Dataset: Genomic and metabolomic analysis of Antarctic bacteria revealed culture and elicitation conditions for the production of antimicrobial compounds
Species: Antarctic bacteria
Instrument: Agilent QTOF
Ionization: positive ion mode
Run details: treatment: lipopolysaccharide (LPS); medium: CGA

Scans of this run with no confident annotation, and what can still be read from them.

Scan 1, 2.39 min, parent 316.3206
53.039	5	C4H5+
54.032	5
55.054	22	C4H7+
56.055	4
57.046	6
57.069	100	C4H9+
60.043	10	C2H6NO+
62.058	3
68.047	9
69.052	6
70.064	45	C4H8N+
86.054	5
88.071	15
What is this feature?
Tentatively 2-[2-hydroxyethyl(pentadecyl)amino]ethanol, CCCCCCCCCCCCCCCN(CCO)CCO or a related isomer (C19H41NO2, [M+H]+). Class: Organonitrogen compounds. Confidence 0.54.
Possible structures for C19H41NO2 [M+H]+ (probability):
  2-[2-hydroxyethyl(pentadecyl)amino]ethanol, CCCCCCCCCCCCCCCN(CCO)CCO, p=54%
  not listed, p=46%

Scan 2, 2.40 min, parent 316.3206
55.040	15
55.054	31	C4H7+
57.069	55	C4H9+
58.064	10	C3H8N+
60.044	10	C2H6NO+
62.056	13
68.049	12	C4H6N+
70.063	100	C4H8N+
246.227	4
What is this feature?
Tentatively 2-[2-hydroxyethyl(pentadecyl)amino]ethanol, CCCCCCCCCCCCCCCN(CCO)CCO or a related isomer (C19H41NO2, [M+H]+). Class: Organonitrogen compounds. Confidence 0.55.
Possible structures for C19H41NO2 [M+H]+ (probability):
  2-[2-hydroxyethyl(pentadecyl)amino]ethanol, CCCCCCCCCCCCCCCN(CCO)CCO, p=55%
  not listed, p=45%

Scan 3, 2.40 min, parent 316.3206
55.042	13
55.051	6
57.070	81	C4H9+
58.066	10	C3H8N+
69.066	5
70.064	100	C4H8N+
Identity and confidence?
Tentatively 2-[2-hydroxyethyl(pentadecyl)amino]ethanol, CCCCCCCCCCCCCCCN(CCO)CCO or a related isomer (C19H41NO2, [M+H]+). Class: Organonitrogen compounds. Confidence 0.55.
Possible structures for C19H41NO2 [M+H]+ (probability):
  2-[2-hydroxyethyl(pentadecyl)amino]ethanol, CCCCCCCCCCCCCCCN(CCO)CCO, p=55%
  not listed, p=45%

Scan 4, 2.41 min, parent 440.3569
55.055	12	C4H7+
57.069	100	C4H9+
58.074	3
71.061	3
71.085	12	C5H11+
89.059	18	C4H9O2+
91.051	4
119.084	4
142.962	3
168.079	4
Which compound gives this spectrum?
Likely formula C22H46O7 ([M+NH4]+, ion C22H50NO7+). Class: Organooxygen compounds. Confidence 0.84.
Possible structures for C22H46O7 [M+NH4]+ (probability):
  CCCCCCCCCCOCCOCCOCCOCCOCCOCCO, p=50%
  not listed, p=50%

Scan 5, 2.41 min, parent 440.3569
55.051	11
57.069	100	C4H9+
58.079	14
69.032	6	C4H5O+
71.084	20	C5H11+
83.084	14	C6H11+
89.056	14
93.068	7	C7H9+
105.029	16
134.102	9
147.062	8
167.067	5
349.123	6
Which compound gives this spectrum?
Likely formula C22H46O7 ([M+NH4]+, ion C22H50NO7+). Class: Organooxygen compounds. A better scan would help confirm this. Confidence 0.90.
Possible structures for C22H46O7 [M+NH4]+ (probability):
  CCCCCCCCCCOCCOCCOCCOCCOCCOCCO, p=47%
  CC(C)CCCCCCCOCCOCCOCCOCCOCCOCCO, p=4%
  not listed, p=49%

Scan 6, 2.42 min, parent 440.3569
55.018	24	C3H3O+
55.053	12	C4H7+
57.034	11	C3H5O+
57.070	100	C4H9+
68.056	15
69.066	13
71.084	24	C5H11+
83.083	14
84.911	4
89.061	15	C4H9O2+
119.088	4
Annotation?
Likely formula C22H46O7 ([M+NH4]+, ion C22H50NO7+). Class: Organooxygen compounds. Confidence 0.80.
Possible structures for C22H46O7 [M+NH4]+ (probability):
  CCCCCCCCCCOCCOCCOCCOCCOCCOCCO, p=50%
  not listed, p=50%

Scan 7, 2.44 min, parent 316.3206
57.068	60
58.063	40
69.069	28	C5H9+
70.064	100	C4H8N+
74.059	18	C3H8NO+
91.058	37
102.090	81	C5H12NO+
115.055	9
145.069	5
Identity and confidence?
Tentatively 2-[2-hydroxyethyl(pentadecyl)amino]ethanol, CCCCCCCCCCCCCCCN(CCO)CCO or a related isomer (C19H41NO2, [M+H]+). Confidence 0.57.
Possible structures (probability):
  2-[2-hydroxyethyl(pentadecyl)amino]ethanol, CCCCCCCCCCCCCCCN(CCO)CCO as [M+H]+, p=57%
  Methyl stearate, CCCCCCCCCCCCCCCCCC(=O)OC as [M+NH4]+, p=8%
  not listed, p=35%

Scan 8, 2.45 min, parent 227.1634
55.018	100	C3H3O+
55.052	37
78.039	21
105.069	3
Best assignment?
Likely formula C13H22O3 ([M+H]+, ion C13H23O3+). Confidence 0.73.

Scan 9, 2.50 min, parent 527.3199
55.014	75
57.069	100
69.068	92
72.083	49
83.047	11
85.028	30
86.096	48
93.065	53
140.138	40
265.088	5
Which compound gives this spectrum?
Fragments with one fitting formula: 86.096 C5H12N+, 85.028 C4H5O2+, 57.069 C4H9+. No confident formula. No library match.

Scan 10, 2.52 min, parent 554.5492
55.054	11	C4H7+
57.069	100	C4H9+
58.073	7
69.068	12	C5H9+
70.064	52
71.086	38	C5H11+
73.028	6	C3H5O2+
81.068	13	C6H9+
83.084	6	C6H11+
88.076	43
93.069	6	C7H9+
95.081	4
96.081	7
102.091	11
What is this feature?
Ion formula probably C35H72NO3+. Confidence 0.88.

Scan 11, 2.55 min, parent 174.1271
51.021	100	C4H3+
58.064	16	C3H8N+
63.022	23	C5H3+
65.037	36	C5H5+
76.029	26
77.037	79	C6H5+
79.051	17
89.038	40	C7H5+
90.045	59
91.053	39	C7H7+
103.052	17
115.052	45
116.063	23
117.056	21
Which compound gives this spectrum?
[M+H]+ of C12H15N; best candidate, uncertain: 2,2,4-Trimethyl-1,2-dihydroquinoline, CC1=CC(C)(C)Nc2ccccc21. Confidence 0.55.
Possible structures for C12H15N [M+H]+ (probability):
  2,2,4-Trimethyl-1,2-dihydroquinoline, CC1=CC(C)(C)Nc2ccccc21, p=55%
  not listed, p=45%

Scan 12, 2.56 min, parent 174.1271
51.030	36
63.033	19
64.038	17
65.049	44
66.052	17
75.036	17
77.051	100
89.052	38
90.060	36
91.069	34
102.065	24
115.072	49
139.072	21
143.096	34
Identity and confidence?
Composition C12H16N+; not identified further. A better scan would help confirm this. Some main peaks are unassigned, so the spectrum may be mixed.

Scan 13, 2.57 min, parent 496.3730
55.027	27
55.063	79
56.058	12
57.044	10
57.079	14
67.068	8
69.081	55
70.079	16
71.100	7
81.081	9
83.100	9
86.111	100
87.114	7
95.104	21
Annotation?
Fragments with one fitting formula: 57.044 C2H5N2+, 55.027 C2H3N2+. No confident formula. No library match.

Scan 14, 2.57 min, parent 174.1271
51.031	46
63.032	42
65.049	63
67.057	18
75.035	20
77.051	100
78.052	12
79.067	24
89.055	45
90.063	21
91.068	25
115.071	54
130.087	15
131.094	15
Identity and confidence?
Composition C12H16N+; not identified further. A better scan would help confirm this. Some main peaks are unassigned, so the spectrum may be mixed.

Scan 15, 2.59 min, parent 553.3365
55.030	9	C2H3N2+
57.010	9
57.046	100	C2H5N2+
68.020	8
70.036	20
71.018	13
72.995	15
84.993	38
85.064	24	C5H9O+
85.994	10
88.040	28	C3H6NO2+
95.044	16
280.178	15
283.150	8	C22H19+
Annotation?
Ion formula probably C31H45N4O5+. Confidence 0.51.

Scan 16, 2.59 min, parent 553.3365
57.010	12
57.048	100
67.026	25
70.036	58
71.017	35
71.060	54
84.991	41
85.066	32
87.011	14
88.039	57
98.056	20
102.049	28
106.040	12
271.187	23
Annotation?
Ion formula probably C28H50NaO9+. Another ion of the same compound would help confirm this. Some main peaks are unassigned, so the spectrum may be mixed.

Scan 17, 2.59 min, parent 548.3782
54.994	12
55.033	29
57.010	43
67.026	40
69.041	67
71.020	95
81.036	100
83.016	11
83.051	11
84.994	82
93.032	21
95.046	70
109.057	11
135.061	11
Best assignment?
Ion formula probably C28H54NO9+. A better scan would help confirm this. Some main peaks are unassigned, so the spectrum may be mixed.

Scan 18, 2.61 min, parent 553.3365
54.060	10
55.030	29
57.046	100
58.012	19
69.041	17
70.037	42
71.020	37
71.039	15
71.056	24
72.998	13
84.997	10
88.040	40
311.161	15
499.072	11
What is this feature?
Ion formula probably C28H50NaO9+. Another ion of the same compound would help confirm this. Some main peaks are unassigned, so the spectrum may be mixed.

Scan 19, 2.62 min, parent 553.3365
55.031	20
57.009	15
57.045	100	C2H5N2+
58.040	15
69.042	15
70.035	35
71.020	11
71.055	10
84.994	39
85.068	10
88.040	40	C3H6NO2+
89.040	13
106.019	9
187.983	9
Which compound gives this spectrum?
Ion formula probably C31H45N4O5+. Confidence 0.51.

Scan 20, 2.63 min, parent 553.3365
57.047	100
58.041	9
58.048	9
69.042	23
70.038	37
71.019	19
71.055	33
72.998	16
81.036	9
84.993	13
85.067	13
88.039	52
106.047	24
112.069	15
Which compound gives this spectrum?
Ion formula probably C31H45N4O5+. Some main peaks are unassigned, so the spectrum may be mixed.

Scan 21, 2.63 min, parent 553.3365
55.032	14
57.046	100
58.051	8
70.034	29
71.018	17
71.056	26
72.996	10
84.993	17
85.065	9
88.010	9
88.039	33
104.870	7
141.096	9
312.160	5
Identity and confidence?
Ion formula probably C31H45N4O5+. Some main peaks are unassigned, so the spectrum may be mixed.

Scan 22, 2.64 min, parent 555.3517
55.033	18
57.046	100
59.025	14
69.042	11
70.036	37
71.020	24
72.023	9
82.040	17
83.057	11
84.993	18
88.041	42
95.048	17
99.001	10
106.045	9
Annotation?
Composition C28H52NaO9+; not identified further. Another ion of the same compound would help confirm this. Some main peaks are unassigned, so the spectrum may be mixed.

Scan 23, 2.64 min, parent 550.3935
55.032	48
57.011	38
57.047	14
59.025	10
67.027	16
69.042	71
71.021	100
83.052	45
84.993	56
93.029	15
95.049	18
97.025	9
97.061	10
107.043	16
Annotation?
Composition C28H56NO9+; not identified further. A better scan would help confirm this. Some main peaks are unassigned, so the spectrum may be mixed.

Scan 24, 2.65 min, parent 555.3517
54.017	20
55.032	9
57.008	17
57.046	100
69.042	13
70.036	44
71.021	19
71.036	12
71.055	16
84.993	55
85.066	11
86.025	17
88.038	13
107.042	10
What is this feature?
Ion formula probably C28H52NaO9+. Another ion of the same compound would help confirm this. Some main peaks are unassigned, so the spectrum may be mixed.

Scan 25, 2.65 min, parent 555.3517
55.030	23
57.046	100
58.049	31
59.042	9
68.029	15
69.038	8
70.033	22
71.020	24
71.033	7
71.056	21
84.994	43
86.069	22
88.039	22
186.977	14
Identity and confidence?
Ion formula probably C28H52NaO9+. Another ion of the same compound would help confirm this. Some main peaks are unassigned, so the spectrum may be mixed.

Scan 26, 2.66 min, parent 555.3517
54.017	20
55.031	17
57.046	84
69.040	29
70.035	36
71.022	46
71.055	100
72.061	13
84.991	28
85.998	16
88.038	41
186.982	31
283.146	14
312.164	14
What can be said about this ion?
Ion formula probably C28H52NaO9+. Another ion of the same compound would help confirm this. Some main peaks are unassigned, so the spectrum may be mixed.

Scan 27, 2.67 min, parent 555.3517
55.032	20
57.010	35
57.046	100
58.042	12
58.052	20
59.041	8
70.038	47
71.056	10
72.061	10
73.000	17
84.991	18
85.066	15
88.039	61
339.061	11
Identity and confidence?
Ion formula probably C28H52NaO9+. Another ion of the same compound would help confirm this. Some main peaks are unassigned, so the spectrum may be mixed.

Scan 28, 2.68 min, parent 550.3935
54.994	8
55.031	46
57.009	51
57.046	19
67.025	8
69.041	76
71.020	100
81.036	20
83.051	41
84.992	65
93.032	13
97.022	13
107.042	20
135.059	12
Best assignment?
Composition C28H56NO9+; not identified further. A better scan would help confirm this. Some main peaks are unassigned, so the spectrum may be mixed.

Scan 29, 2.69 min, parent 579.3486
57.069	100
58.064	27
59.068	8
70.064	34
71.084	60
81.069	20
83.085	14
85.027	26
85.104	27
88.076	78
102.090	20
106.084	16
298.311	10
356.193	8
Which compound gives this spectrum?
Fragments with one fitting formula: 88.076 C4H10NO+, 83.085 C6H11+, 71.084 C5H11+, 70.064 C4H8N+, 58.064 C3H8N+, 57.069 C4H9+. No confident formula. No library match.
